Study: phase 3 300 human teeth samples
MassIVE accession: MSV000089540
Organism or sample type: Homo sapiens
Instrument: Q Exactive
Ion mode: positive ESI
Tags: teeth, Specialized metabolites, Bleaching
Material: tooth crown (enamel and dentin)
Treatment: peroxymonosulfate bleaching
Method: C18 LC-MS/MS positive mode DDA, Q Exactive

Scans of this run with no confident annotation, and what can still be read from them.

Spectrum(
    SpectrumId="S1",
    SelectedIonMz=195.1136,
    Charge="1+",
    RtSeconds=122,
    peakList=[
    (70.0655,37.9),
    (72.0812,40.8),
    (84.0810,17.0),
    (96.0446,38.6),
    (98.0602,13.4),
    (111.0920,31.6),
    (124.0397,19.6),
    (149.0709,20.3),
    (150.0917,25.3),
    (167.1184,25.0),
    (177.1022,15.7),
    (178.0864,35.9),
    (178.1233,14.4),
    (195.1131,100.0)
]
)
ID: C10H15N2O2+; most likely C10H14N2O2 as [M+H]+. No structure assigned.
Ranked candidates for C10H14N2O2 [M+H]+: 0.09 O=C1C2CCCN2C(=O)C2CCCN12; 0.08 Laccarin, CC(O)=C1C(O)=NC2C1=NCCC2C; 0.83 other
Annotated peaks: 70.0655: C4H8N+; 72.0812: C4H10N+; 84.0810: C5H10N+; 96.0446: C5H6NO+ (loss of C5H9NO); 98.0602: C5H8NO+ (loss of C5H7NO); 111.0920: C6H11N2+ (loss of C4H4O2); 124.0397: C6H6NO2+ (loss of C4H9N); 149.0709: C8H9N2O+ (loss of C2H6O); 150.0917: C9H12NO+ (loss of CH3NO); 167.1184: C9H15N2O+ (loss of CO); 177.1022: C10H13N2O+ (loss of H2O); 178.0864: C10H12NO2+ (loss of NH3); 195.1131: precursor

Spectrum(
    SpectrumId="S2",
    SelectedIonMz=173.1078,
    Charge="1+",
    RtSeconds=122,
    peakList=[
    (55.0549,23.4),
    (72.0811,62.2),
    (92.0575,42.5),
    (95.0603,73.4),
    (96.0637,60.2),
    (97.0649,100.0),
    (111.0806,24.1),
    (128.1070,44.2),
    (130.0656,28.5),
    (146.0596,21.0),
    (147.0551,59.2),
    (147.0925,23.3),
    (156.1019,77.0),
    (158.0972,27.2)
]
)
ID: Ion formula C11H13N2+; adduct and structure open. This scan alone may not settle the call. Some main peaks are unassigned, so the spectrum may be mixed.

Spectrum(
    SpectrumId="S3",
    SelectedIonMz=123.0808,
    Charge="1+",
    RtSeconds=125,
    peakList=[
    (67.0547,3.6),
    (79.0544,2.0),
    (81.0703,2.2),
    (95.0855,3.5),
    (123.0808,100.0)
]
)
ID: C8H11O+; most likely C8H10O as [M+H]+. No structure assigned.
Ranked candidates for C8H10O [M+H]+: 0.07 2-Phenylethanol, OCCc1ccccc1; 0.04 2-Methylbenzyl alcohol, Cc1ccccc1CO; 0.04 2,6-Xylenol, Cc1cccc(C)c1O; 0.03 1-Phenylethanol, CC(O)c1ccccc1; 0.82 other
Annotated peaks: 67.0547: C5H7+ (loss of C3H4O); 79.0544: C6H7+ (loss of C2H4O); 81.0703: C6H9+ (loss of C2H2O); 95.0855: C7H11+ (loss of CO)

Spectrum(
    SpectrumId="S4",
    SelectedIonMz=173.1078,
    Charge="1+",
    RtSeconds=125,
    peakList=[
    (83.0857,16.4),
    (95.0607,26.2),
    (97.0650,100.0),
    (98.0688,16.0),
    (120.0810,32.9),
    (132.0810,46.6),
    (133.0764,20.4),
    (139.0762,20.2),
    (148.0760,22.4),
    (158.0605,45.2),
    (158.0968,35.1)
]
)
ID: Tentative composition C11H13N2+. This scan alone may not settle the call. Some main peaks are unassigned, so the spectrum may be mixed.

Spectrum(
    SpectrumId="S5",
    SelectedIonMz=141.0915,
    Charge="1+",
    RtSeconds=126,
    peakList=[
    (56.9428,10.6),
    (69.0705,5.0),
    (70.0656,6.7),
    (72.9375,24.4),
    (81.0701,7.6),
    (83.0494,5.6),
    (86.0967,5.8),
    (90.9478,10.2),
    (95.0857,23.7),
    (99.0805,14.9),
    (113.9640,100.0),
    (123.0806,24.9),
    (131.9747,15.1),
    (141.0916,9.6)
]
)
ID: C8H13O2+; most likely C8H12O2 as [M+H]+. No structure assigned. Some main peaks are unassigned, so the spectrum may be mixed.

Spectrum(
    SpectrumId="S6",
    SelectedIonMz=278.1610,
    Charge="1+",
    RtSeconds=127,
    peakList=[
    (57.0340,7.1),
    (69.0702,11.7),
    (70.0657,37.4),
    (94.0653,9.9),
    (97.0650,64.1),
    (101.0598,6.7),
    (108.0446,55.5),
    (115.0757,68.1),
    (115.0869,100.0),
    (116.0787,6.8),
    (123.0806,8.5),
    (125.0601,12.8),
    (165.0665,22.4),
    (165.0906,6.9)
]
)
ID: Ion formula C12H24NO6+; adduct and structure open. This scan alone may not settle the call.
Annotated peaks: 57.0340: C3H5O+; 69.0702: C5H9+; 97.0650: C6H9O+; 101.0598: C5H9O2+; 115.0757: C6H11O2+; 125.0601: C7H9O2+; 165.0906: C10H13O2+

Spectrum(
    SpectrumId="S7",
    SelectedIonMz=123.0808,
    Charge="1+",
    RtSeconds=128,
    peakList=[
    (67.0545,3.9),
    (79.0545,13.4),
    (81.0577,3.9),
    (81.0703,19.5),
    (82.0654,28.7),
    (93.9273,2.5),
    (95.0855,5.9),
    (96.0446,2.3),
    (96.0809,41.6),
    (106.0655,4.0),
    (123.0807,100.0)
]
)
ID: C8H11O+; most likely C8H10O as [M+H]+. No structure assigned.

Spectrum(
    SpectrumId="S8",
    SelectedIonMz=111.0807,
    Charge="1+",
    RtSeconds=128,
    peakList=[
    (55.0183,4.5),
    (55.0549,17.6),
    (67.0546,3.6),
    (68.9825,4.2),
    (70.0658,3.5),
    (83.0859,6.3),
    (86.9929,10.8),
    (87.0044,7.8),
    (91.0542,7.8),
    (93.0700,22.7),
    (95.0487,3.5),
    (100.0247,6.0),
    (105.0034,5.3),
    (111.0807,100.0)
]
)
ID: Mass differences fit H2O to 93.0700, CO to 83.0859, C4H8 to 55.0183. Small ions: 93.0700 C7H9+, 83.0859 C6H11+, 70.0658 C4H8N+, 67.0546 C5H7+, 55.0549 C4H7+, 55.0183 C3H3O+. Often a marker: 70.0658 (proline immonium); isomers are possible. No confident formula. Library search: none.

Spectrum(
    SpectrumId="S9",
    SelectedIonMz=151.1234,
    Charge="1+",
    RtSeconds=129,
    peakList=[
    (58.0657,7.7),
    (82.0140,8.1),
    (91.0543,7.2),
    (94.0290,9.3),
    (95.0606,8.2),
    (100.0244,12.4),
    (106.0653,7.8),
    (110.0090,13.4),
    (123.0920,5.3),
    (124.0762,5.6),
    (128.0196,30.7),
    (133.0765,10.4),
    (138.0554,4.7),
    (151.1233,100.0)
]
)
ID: Tentative composition C9H15N2+. This scan alone may not settle the call.

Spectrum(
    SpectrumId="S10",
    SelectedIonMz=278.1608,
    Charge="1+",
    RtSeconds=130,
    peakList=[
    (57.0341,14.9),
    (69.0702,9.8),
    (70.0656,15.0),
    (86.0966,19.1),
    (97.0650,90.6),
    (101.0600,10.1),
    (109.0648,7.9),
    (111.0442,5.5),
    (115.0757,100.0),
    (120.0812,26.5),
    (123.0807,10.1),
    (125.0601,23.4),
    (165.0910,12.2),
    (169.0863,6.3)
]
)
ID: Small ions: 115.0757 C6H11O2+, 101.0600 C5H9O2+, 97.0650 C6H9O+, 86.0966 C5H12N+, 70.0656 C4H8N+, 69.0702 C5H9+, 57.0341 C3H5O+. Often a marker: 86.0966 (leucine or isoleucine immonium); isomers are possible. Tentative formulas, best first: C12H24NO6+ 0.33. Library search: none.

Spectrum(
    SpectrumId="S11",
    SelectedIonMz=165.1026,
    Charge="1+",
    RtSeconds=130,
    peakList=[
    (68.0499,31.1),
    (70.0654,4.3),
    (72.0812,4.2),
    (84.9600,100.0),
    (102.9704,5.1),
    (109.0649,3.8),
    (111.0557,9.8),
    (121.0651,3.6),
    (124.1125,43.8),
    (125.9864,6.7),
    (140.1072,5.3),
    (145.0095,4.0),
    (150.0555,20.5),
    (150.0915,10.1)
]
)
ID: Tentative composition C9H13N2O+. This scan alone may not settle the call. Some main peaks are unassigned, so the spectrum may be mixed.

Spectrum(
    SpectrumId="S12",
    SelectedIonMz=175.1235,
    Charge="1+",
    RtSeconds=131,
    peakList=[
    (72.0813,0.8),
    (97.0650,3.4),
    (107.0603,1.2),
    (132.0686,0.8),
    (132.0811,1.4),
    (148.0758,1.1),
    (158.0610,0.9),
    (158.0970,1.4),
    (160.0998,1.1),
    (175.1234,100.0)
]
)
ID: Ion formula C11H15N2+; adduct and structure open. This scan alone may not settle the call.
Annotated peaks: 72.0813: C4H10N+; 107.0603: C6H7N2+ (loss of C5H8); 132.0686: C8H8N2+•; 132.0811: C9H10N+ (loss of C2H5N); 158.0970: C11H12N+ (loss of NH3); 160.0998: C10H12N2+•; 175.1234: precursor

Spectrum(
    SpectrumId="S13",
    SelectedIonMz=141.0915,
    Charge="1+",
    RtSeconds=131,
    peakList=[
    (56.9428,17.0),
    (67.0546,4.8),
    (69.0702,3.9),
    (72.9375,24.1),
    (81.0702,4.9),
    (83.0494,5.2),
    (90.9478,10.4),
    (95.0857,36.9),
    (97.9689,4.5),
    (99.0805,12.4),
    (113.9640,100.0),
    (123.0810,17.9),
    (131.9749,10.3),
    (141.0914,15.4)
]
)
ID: C8H13O2+; most likely C8H12O2 as [M+H]+. No structure assigned. Some main peaks are unassigned, so the spectrum may be mixed.

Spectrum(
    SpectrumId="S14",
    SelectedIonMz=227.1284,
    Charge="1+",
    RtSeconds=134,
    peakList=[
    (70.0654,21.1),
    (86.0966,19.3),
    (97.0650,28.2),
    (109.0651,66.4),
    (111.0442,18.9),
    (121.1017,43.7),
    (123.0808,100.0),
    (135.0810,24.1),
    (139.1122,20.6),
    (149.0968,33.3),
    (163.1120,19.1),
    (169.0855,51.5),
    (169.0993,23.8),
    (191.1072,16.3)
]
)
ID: Mass differences fit 2 H2O to 191.1072, CH2O2 + H2O to 163.1120. Small ions: 163.1120 C11H15O+, 149.0968 C10H13O+, 139.1122 C9H15O+, 135.0810 C9H11O+, 121.1017 C9H13+, 111.0442 C6H7O2+, 109.0651 C7H9O+, 97.0650 C6H9O+, 86.0966 C5H12N+, 70.0654 C4H8N+. Often a marker: 86.0966 (leucine or isoleucine immonium), 70.0654 (proline immonium); isomers are possible. No confident formula. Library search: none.

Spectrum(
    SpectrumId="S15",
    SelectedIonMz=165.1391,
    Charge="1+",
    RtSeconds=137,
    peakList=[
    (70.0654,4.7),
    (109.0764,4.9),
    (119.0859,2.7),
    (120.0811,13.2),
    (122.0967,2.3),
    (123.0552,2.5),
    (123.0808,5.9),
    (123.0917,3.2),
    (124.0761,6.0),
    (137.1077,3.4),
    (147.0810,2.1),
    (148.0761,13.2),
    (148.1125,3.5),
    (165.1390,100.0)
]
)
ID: Tentative composition C10H17N2+.
Annotated peaks: 70.0654: C4H8N+ (loss of C6H9N); 109.0764: C6H9N2+ (loss of C4H8); 119.0859: C9H11+ (loss of CH6N2); 120.0811: C8H10N+ (loss of C2H7N); 122.0967: C8H12N+ (loss of C2H5N); 137.1077: C8H13N2+ (loss of C2H4); 148.1125: C10H14N+ (loss of NH3); 165.1390: precursor

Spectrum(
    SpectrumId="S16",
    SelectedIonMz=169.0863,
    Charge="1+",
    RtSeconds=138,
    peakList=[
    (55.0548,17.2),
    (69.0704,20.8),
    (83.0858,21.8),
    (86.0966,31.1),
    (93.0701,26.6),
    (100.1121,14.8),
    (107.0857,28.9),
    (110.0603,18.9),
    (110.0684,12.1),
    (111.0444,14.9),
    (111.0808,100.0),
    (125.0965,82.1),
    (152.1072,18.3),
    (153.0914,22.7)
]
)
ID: Mass differences fit CO2 to 125.0965, C3H2O3 to 83.0858. Small ions: 125.0965 C8H13O+, 111.0808 C7H11O+, 111.0444 C6H7O2+, 110.0603 C6H8NO+, 107.0857 C8H11+, 93.0701 C7H9+, 83.0858 C6H11+, 69.0704 C5H9+, 55.0548 C4H7+. No confident formula. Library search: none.

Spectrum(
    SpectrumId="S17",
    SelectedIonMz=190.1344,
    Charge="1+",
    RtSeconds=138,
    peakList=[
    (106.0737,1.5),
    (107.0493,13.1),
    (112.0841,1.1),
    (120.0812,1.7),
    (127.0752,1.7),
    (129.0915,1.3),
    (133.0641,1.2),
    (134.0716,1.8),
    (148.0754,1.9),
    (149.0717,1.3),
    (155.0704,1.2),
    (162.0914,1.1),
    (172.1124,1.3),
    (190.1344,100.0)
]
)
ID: Tentative composition C11H16N3+. This scan alone may not settle the call.

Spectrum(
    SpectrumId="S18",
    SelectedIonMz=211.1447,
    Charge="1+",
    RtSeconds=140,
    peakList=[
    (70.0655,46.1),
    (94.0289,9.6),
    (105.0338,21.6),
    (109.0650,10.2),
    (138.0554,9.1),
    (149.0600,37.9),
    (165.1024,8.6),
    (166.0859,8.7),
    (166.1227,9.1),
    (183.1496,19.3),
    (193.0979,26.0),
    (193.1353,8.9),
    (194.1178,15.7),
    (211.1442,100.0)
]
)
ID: Tentative composition C11H19N2O2+.
Annotated peaks: 70.0655: C4H8N+; 94.0289: C5H4NO+; 105.0338: C7H5O+; 109.0650: C7H9O+; 138.0554: C7H8NO2+ (loss of C4H11N); 165.1024: C9H13N2O+ (loss of C2H6O); 166.0859: C9H12NO2+ (loss of C2H7N); 166.1227: C10H16NO+ (loss of CH3NO); 183.1496: C10H19N2O+ (loss of CO); 194.1178: C11H16NO2+ (loss of NH3); 211.1442: precursor

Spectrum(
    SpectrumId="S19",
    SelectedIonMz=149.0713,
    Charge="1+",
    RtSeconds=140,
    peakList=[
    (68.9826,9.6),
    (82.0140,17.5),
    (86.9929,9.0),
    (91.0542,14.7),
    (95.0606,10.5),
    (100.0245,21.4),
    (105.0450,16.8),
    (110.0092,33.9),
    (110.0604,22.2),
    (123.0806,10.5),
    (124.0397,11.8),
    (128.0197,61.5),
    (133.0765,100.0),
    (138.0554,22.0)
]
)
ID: Tentative composition C8H9N2O+. Some main peaks are unassigned, so the spectrum may be mixed.

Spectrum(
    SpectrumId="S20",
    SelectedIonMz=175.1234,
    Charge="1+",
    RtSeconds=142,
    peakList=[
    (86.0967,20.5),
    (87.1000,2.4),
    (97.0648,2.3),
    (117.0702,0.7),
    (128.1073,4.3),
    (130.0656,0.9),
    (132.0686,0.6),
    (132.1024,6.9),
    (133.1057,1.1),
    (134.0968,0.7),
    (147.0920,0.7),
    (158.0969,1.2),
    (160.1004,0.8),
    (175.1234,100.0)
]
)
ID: Ion formula C11H15N2+; adduct and structure open. This scan alone may not settle the call.
Ranked candidates for C11H16N2O [M+H-H2O]+: 0.12 tocainide, Cc1cccc(C)c1NC(=O)C(C)N; 0.88 other
Annotated peaks: 86.0967: C5H12N+ (loss of C6H3N); 130.0656: C9H8N+ (loss of C2H7N); 158.0969: C11H12N+ (loss of NH3); 175.1234: precursor

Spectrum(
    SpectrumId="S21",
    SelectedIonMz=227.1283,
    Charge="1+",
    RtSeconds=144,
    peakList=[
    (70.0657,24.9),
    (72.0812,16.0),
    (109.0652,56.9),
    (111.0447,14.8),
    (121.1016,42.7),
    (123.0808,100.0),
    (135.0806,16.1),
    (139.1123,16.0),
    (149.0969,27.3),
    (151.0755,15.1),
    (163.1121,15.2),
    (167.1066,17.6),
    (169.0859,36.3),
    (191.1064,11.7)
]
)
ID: Mass differences fit 2 H2O to 191.1064, C2H4O2 to 167.1066, CH2O2 + H2O to 163.1121. Small ions: 163.1121 C11H15O+, 149.0969 C10H13O+, 139.1123 C9H15O+, 135.0806 C9H11O+, 121.1016 C9H13+, 111.0447 C6H7O2+, 109.0652 C7H9O+, 72.0812 C4H10N+, 70.0657 C4H8N+. Often a marker: 70.0657 (proline immonium); isomers are possible. No confident formula. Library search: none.

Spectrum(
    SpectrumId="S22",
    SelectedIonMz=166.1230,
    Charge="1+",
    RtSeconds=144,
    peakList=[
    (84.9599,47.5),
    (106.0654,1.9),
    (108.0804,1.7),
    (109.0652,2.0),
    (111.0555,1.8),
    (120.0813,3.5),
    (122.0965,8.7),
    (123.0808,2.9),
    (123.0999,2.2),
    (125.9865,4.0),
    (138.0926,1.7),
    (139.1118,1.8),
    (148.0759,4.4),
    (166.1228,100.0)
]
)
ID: Tentative composition C10H16NO+. Possibly formed in the source.

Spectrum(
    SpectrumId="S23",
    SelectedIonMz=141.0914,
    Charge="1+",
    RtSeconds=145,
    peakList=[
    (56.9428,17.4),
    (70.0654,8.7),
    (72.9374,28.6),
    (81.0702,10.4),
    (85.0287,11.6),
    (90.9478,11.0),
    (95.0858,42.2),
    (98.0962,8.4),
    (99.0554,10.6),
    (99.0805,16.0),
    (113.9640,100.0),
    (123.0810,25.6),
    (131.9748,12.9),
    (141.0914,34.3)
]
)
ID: C8H13O2+; most likely C8H12O2 as [M+H]+. No structure assigned.

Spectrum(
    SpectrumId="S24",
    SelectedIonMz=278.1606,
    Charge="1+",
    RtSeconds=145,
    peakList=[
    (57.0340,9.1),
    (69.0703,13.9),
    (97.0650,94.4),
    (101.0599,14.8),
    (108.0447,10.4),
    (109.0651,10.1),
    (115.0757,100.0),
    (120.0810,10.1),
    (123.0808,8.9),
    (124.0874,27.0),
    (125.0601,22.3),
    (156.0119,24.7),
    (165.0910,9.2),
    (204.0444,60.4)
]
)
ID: Tentative composition C12H24NO6+.
Annotated peaks: 57.0340: C3H5O+; 69.0703: C5H9+; 97.0650: C6H9O+; 101.0599: C5H9O2+; 109.0651: C7H9O+; 115.0757: C6H11O2+; 125.0601: C7H9O2+; 165.0910: C10H13O2+

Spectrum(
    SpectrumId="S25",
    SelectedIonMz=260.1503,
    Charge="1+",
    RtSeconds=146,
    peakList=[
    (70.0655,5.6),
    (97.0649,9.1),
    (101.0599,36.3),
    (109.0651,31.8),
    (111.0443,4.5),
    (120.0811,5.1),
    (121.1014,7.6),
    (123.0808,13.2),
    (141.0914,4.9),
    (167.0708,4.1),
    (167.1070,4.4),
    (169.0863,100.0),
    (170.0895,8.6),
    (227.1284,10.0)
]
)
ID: C12H22NO5+; most likely C12H18O5 as [M+NH4]+. No structure assigned.
Annotated peaks: 97.0649: C6H9O+; 101.0599: C5H9O2+; 109.0651: C7H9O+; 111.0443: C6H7O2+; 121.1014: C9H13+; 141.0914: C8H13O2+; 167.0708: C9H11O3+ (loss of C3H11NO2); 167.1070: C10H15O2+ (loss of C2H7NO3); 169.0863: C9H13O3+ (loss of C3H9NO2)

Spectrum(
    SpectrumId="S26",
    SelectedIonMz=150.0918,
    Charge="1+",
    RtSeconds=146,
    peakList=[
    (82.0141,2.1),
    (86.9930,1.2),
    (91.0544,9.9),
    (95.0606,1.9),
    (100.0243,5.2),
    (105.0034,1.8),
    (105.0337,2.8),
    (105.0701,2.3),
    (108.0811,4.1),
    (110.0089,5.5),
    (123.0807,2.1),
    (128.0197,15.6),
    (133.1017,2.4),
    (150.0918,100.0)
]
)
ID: Tentative composition C9H12NO+.

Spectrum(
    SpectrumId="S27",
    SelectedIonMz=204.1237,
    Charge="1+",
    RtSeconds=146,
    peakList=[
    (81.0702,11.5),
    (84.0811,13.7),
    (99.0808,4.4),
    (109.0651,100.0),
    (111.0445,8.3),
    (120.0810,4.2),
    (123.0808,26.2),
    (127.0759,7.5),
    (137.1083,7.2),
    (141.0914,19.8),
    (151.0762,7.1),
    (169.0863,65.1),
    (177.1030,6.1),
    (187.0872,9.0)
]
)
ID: Mass differences fit H2O + NH3 to 169.0863. Small ions: 141.0914 C8H13O2+, 127.0759 C7H11O2+, 84.0811 C5H10N+, 81.0702 C6H9+. Tentative formulas, best first: C9H18NO4+ 0.43. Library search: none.

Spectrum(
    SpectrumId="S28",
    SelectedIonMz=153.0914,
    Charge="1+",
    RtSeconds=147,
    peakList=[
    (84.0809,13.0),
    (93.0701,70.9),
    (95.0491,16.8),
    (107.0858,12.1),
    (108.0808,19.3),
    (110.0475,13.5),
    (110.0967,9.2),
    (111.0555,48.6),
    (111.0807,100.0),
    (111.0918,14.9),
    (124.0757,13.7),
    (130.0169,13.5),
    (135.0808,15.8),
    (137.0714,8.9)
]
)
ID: Mass differences fit H2O to 135.0808, C2H2O to 111.0807, CH2O2 to 107.0858, C2H4O2 to 93.0701. Small ions: 137.0714 C7H9N2O+, 135.0808 C9H11O+, 124.0757 C7H10NO+, 111.0918 C6H11N2+, 111.0807 C7H11O+, 111.0555 C5H7N2O+, 108.0808 C7H10N+, 107.0858 C8H11+, 95.0491 C6H7O+, 93.0701 C7H9+, 84.0809 C5H10N+. No confident formula. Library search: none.

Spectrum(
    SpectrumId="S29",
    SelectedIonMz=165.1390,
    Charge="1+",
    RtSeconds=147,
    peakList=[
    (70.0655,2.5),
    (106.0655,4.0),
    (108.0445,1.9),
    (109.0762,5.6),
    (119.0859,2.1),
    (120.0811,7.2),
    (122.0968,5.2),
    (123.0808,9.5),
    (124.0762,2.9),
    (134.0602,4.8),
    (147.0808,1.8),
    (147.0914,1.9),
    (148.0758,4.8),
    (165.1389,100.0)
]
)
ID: Tentative composition C10H17N2+.
Ranked candidates for C10H16N2 [M+H]+: 0.11 C1=C(C2=NCCCC2)CCCN1; 0.89 other
Annotated peaks: 70.0655: C4H8N+ (loss of C6H9N); 106.0655: C7H8N+ (loss of C3H9N); 109.0762: C6H9N2+ (loss of C4H8); 119.0859: C9H11+ (loss of CH6N2); 120.0811: C8H10N+ (loss of C2H7N); 122.0968: C8H12N+ (loss of C2H5N); 165.1389: precursor
